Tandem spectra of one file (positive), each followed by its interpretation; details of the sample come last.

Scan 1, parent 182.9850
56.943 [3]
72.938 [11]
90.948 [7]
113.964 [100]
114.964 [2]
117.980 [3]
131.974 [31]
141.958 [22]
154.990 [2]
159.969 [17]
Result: Likely inorganic or metal-containing ion. (p = 0.80). Retention time: 4.9 min.

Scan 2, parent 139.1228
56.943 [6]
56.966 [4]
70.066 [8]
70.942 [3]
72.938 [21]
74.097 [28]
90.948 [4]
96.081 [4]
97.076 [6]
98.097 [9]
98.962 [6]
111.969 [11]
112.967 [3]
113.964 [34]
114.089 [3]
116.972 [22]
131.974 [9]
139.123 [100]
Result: Tentative composition C8H15N2+. This spectrum alone may not be enough to confirm it. Retention time: 4.8 min.

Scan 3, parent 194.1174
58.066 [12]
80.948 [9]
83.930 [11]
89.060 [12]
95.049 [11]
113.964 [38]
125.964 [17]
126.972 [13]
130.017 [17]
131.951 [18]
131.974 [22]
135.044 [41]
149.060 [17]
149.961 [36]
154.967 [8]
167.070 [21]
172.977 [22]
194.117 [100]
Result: Ion formula C11H16NO2+; adduct and structure open. This scan alone may not settle the call. Some main peaks are unassigned, so the spectrum may be mixed. Retention time: 4.9 min.

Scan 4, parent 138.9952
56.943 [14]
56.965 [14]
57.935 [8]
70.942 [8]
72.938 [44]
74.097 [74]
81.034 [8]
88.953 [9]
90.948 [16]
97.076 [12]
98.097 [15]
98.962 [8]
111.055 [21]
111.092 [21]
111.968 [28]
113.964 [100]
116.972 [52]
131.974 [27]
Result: Likely inorganic or metal-containing ion. (p = 0.80). Retention time: 4.9 min.

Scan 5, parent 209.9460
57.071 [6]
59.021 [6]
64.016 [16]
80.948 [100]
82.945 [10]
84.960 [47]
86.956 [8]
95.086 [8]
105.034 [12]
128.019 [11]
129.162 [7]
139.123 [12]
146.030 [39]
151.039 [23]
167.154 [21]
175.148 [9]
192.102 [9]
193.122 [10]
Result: Not annotated. Retention time: 4.9 min.

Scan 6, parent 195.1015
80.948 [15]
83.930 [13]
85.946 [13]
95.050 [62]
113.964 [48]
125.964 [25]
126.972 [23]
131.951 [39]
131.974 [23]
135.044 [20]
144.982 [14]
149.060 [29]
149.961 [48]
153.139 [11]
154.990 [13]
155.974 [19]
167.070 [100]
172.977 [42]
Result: C11H15O3+; most likely C11H14O3 as [M+H]+. No structure assigned. Some main peaks are unassigned, so the spectrum may be mixed. Retention time: 4.8 min.

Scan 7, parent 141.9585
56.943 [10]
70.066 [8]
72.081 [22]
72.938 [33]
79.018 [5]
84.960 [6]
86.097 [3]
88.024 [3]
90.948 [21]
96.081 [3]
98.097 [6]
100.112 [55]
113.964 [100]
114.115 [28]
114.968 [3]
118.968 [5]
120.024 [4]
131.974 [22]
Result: Likely inorganic or metal-containing ion. (p = 0.80). Retention time: 4.8 min.

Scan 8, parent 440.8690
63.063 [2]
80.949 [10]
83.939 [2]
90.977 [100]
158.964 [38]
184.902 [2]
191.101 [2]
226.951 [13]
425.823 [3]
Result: Likely inorganic or metal-containing ion. (p = 0.80). Retention time: 4.9 min.

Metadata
Sample origin: Homo sapiens
Mass spectrometer: Q Exactive
Run details: material: blood plasma
Data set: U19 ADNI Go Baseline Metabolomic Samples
